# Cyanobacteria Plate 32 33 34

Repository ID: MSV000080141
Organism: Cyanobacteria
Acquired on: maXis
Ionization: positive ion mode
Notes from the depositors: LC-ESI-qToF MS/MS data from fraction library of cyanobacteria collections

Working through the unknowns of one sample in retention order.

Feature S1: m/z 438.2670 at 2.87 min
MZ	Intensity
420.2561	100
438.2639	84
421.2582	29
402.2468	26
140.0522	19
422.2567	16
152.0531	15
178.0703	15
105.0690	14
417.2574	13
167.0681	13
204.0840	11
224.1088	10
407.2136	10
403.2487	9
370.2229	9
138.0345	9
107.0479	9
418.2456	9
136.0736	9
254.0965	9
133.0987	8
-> Precursor loses H2O to 420.2561, 2 H2O to 402.2468. No formula scored well. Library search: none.

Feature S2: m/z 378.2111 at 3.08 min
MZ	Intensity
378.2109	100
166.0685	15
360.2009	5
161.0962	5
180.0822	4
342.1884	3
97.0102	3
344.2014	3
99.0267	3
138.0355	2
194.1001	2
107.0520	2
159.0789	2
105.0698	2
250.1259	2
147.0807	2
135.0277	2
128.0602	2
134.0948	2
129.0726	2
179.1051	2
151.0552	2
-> Precursor loses H2O to 360.2009, 2 H2O to 342.1884. By mass alone: 151.0552 C12H7+, 105.0698 C8H9+. Formula candidates: C21H32NO3S+ (79% of fragment height). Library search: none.

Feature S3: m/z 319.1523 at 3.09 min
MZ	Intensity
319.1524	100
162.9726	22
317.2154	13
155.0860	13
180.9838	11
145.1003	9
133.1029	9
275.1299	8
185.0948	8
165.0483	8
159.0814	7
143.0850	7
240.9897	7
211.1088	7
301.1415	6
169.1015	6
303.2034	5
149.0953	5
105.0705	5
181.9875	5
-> Precursor loses H2O to 301.1415. By mass alone: 169.1015 C13H13+, 155.0860 C12H11+, 143.0850 C11H11+, 105.0705 C8H9+. No formula scored well. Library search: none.

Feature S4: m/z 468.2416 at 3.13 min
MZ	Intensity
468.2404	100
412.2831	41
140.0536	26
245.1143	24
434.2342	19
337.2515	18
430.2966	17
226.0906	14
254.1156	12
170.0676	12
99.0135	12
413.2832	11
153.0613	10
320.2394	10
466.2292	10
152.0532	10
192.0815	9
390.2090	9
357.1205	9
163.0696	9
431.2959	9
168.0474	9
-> No formula scored well. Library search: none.

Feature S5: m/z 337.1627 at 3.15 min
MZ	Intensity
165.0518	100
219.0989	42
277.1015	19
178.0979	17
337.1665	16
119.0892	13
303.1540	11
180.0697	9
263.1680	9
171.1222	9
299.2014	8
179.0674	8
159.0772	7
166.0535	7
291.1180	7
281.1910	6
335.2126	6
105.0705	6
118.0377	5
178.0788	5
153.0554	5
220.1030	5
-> By mass alone: 153.0554 C8H9O3+, 105.0705 C8H9+. No formula scored well. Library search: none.

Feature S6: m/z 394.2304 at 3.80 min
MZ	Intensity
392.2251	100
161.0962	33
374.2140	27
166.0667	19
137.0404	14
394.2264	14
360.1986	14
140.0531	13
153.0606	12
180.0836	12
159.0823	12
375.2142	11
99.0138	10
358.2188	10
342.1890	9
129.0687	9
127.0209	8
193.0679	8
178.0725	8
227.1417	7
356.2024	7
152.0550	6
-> No formula scored well. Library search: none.

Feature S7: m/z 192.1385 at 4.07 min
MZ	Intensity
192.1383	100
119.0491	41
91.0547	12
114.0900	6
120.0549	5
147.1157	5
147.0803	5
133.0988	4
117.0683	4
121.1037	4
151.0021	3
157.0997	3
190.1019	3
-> Ion formula C12H18NO+; adduct and structure open. Likely class: Benzene and substituted derivatives. A better scan would help confirm this.
Annotated peaks: 192.1383 = C12H18NO+ (precursor); 147.1157 = C11H15+; 147.0803 = C10H11O+; 119.0491 = C8H7O+; 91.0547 = C7H7+

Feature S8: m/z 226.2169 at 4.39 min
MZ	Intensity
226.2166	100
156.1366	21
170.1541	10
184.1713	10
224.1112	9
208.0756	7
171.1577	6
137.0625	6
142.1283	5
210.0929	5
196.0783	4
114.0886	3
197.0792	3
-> C14H28NO+; most likely C14H27NO as [M+H]+. No structure assigned.

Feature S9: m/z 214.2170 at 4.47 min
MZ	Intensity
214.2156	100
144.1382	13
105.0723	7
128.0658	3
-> C13H28NO+; most likely C13H27NO as [M+H]+. No structure assigned.
Annotated peaks: 214.2156 = C13H28NO+ (precursor); 144.1382 = C8H18NO+

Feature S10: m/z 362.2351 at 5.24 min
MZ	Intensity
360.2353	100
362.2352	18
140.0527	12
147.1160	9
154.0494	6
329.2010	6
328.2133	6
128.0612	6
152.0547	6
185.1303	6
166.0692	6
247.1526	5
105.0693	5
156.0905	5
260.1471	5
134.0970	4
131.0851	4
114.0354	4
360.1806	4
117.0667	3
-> By mass alone: 147.1160 C11H15+, 105.0693 C8H9+. No formula scored well. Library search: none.
